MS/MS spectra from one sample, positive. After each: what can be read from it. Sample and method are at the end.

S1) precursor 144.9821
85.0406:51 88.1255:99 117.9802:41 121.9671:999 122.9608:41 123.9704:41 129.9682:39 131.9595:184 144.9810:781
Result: Likely inorganic or metal-containing ion. Estimated probability 0.80. Eluted at 641 s.

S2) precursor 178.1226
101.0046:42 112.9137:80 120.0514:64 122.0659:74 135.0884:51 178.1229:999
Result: Ion formula probably C11H16NO+. Eluted at 642 s.

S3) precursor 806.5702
86.0970:27 121.1013:15 124.9987:14 146.9828:94 184.0736:999[C5H15NO4P+] 185.0735:32 206.0528:13 266.9947:17 283.9977:72 284.9990:23 389.3071:15 420.3217:12 502.4987:30 520.4951:17 547.2518:14 550.4888:16 601.5201:14 603.5588:17 620.4861:14 621.4705:14 623.4992:37 624.4920:19 625.5256:44 626.5259:15 665.5778:13 738.5386:12 747.4998:43 748.4904:12 749.5064:32 750.5010:17 767.4753:22 785.4728:28 802.5314:16 803.5464:30 804.5549:53 806.5653:122[C46H81NO8P+ (precursor)]
Result: Likely formula C46H80NO8P ([M+H]+, ion C46H81NO8P+). Likely class: Glycerophospholipids. Estimated probability 0.89. Eluted at 643 s.

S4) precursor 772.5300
79.0550:30 86.0965:29 91.0557:17 95.0866:19 121.0645:23 125.0011:33 133.1034:31 146.9836:30 161.1302:22 164.0090:35 184.0733:999[C5H15NO4P+] 185.0784:59 186.0751:25 267.2844:17 290.2819:34 341.3057:18 385.2735:262[C25H37O3+] 386.2791:79 388.2617:102[C20H39NO4P+] 389.2598:23 508.2834:33 627.5344:79[C41H71O4+] 628.5398:103 629.5495:130[C41H73O4+] 630.5535:75 631.5083:103[C43H67O3+] 631.5648:18 632.5117:35 709.5182:18 731.4901:18 768.5577:40 768.5887:32 769.5098:28 769.5622:80 770.5834:96 772.5272:337[C45H75NO7P+ (precursor)]
Result: Ion formula probably C45H75NO7P+. Likely class: Glycerophospholipids. Estimated probability 0.82. Eluted at 644 s.

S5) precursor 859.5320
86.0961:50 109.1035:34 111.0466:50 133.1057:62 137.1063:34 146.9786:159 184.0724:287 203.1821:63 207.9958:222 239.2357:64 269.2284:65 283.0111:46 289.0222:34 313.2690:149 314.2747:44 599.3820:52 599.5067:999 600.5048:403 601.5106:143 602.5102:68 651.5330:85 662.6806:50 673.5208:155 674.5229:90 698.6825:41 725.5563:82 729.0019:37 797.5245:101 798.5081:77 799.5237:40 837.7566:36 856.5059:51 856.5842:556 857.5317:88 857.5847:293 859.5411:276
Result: Ion formula probably C45H80O13P+. Eluted at 644 s.

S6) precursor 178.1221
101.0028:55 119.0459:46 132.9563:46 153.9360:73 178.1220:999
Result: Composition C11H16NO+; not identified further. This scan alone may not settle the call. Eluted at 645 s.

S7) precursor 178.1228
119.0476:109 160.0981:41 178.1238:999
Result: Composition C11H16NO+; not identified further. This scan alone may not settle the call. Eluted at 653 s.

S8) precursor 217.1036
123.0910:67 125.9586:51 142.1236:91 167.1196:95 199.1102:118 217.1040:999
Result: Likely inorganic or metal-containing ion. This scan alone may not settle the call. Estimated probability 0.50. Eluted at 657 s.

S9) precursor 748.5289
91.0529:45 93.0707:33 117.0699:40 124.9998:84[C2H6O4P+] 133.0993:36 149.1312:39 157.1012:33 164.0045:51 173.1332:52[C13H17+] 175.1487:35 184.0730:999[C5H15NO4P+] 185.0739:86 187.1467:40 189.1617:33 203.1776:55 269.2269:51[C20H29+] 330.2786:36 361.2750:567 362.2770:113 388.2598:237[C20H39NO4P+] 389.2634:56 392.2899:56 484.2849:70 603.5341:65[C39H71O4+] 604.5381:109 605.5480:205[C39H73O4+] 606.5535:118 607.5083:200[C41H67O3+] 608.5114:52 611.5367:43 702.4535:47 745.5051:75 745.5883:64 746.5060:93 746.6022:348 748.5232:646[C43H75NO7P+ (precursor)]
Result: Ion formula probably C43H75NO7P+. Likely class: Glycerophospholipids. Estimated probability 0.78. Eluted at 661 s.

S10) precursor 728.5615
86.0983:19 95.0865:30 121.1035:18 125.0001:31 146.9805:71 166.0612:16 184.0733:999[C5H15NO4P+] 185.0811:65[C9H13O4+] 186.0756:16 294.3153:30 307.2996:42[C21H39O+] 308.2927:30 337.2711:56 339.2898:232[C21H39O3+] 340.2910:53 361.2705:33 390.2791:31 392.2906:63 462.2912:25 542.4898:127 543.4930:37 544.5034:18 587.5530:47[C36H76O3P+] 588.5427:26 589.5638:31 590.5662:28 591.5409:37 666.4794:108 667.4883:40 668.4455:17 668.4943:17 725.4741:21 725.5532:281 726.5053:26 726.5630:146 728.5583:234[C41H79NO7P+ (precursor)]
Result: Ion formula probably C41H79NO7P+. Eluted at 664 s.

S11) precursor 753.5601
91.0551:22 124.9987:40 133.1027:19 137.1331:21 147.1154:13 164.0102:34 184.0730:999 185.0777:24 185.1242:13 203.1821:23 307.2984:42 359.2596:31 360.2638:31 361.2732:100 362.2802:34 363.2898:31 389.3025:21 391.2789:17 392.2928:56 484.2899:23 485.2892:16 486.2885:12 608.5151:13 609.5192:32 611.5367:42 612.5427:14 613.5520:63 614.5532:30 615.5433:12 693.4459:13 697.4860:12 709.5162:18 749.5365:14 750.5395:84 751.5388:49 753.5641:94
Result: Ion formula probably C43H79NO7P+. What was isolated is the M+1 isotope of that ion. Estimated probability 0.81. Eluted at 668 s.

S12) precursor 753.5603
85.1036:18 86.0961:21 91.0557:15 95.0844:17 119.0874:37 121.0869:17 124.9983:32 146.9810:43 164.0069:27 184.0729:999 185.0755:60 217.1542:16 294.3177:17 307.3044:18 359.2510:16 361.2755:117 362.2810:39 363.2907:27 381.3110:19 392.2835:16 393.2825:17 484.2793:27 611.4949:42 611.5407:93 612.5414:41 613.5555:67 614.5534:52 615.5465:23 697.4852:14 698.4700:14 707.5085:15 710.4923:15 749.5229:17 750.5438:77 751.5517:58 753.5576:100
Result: Ion formula probably C43H79NO7P+. What was isolated is the M+1 isotope of that ion. Estimated probability 0.81. Eluted at 675 s.

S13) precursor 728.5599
121.1029:18 124.9962:18 135.1158:28 146.9831:26 149.1326:20 184.0737:999[C5H15NO4P+] 186.0806:19 264.2694:23 307.3005:49[C21H39O+] 308.2973:21 337.2709:211 338.2849:41[C24H36N+] 339.2868:256 340.2939:64 341.2931:27 365.2975:20 392.2958:108[C27H38NO+] 393.2917:17 460.2873:17 542.4970:58 543.4995:39 583.5116:19 584.5140:42 585.4901:20 585.5311:21 587.4948:28 587.5417:46[C39H71O3+] 588.5372:17 589.5508:53 590.5473:25 666.4787:95 667.4821:34 668.4891:19 725.5485:280 726.5515:165 728.5580:276[C41H79NO7P+ (precursor)]
Result: Composition C41H79NO7P+; not identified further. Likely class: Glycerophospholipids. This scan alone may not settle the call. Estimated probability 0.92. Eluted at 675 s.

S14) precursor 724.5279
86.0975:65 97.0610:76 146.9793:67 161.1309:118 184.0743:674 185.0752:95 203.1822:52 253.1644:55 266.2823:53 279.2645:82 294.3143:65[C20H40N+] 307.3076:57 328.2652:52 337.2738:999[C21H37O3+] 338.2738:187 339.2898:229[C21H39O3+] 359.2572:363[C23H35O3+] 360.2579:149 363.2998:57 364.2603:146[C18H39NO4P+] 388.2607:95[C20H39NO4P+] 392.2951:110[C27H38NO+] 482.2721:94 542.4947:277[C36H64NO2+] 543.4920:146[C40H63+] 581.4851:55 583.5009:177 584.5059:150 585.5121:63 587.4979:54 666.4818:296 667.4969:99 721.5621:84 722.5086:474 722.6000:52 724.5275:430[C41H75NO7P+ (precursor)]
Result: Ion formula probably C41H75NO7P+. Likely class: Glycerophospholipids. Estimated probability 0.69. Eluted at 675 s.

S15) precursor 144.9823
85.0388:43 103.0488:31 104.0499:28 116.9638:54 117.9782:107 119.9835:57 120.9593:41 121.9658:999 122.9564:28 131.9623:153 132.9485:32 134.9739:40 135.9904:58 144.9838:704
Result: Likely inorganic or metal-containing ion. Estimated probability 0.80. Eluted at 679 s.

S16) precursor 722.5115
83.0838:42 117.0723:53 121.1015:55[C9H13+] 146.9772:47 161.1377:46 184.0733:999[C5H15NO4P+] 266.2831:55 267.2872:50 278.2542:44 335.2534:66 337.2739:104[C21H37O3+] 338.2668:47 339.2869:65 359.2596:532 360.2568:98 364.2612:194[C18H39NO4P+] 388.2574:97 438.3025:44 482.2577:47 483.2708:68 542.4395:45 542.4935:203[C36H64NO2+] 543.4980:87 578.5291:72[C40H68NO+] 581.4979:227 582.4903:62 583.5079:108[C39H67O3+] 666.4905:143 667.4715:54 683.5128:65 704.4827:52 719.5460:106 719.5803:77 720.5118:62 720.5893:257 722.5052:395[C41H73NO7P+ (precursor)]
Result: Ion formula probably C41H73NO7P+. Likely class: Glycerophospholipids. Estimated probability 0.89. Eluted at 683 s.

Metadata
Sample origin: Mus musculus
Instrument: maXis
Project: CalTech murine model autism study
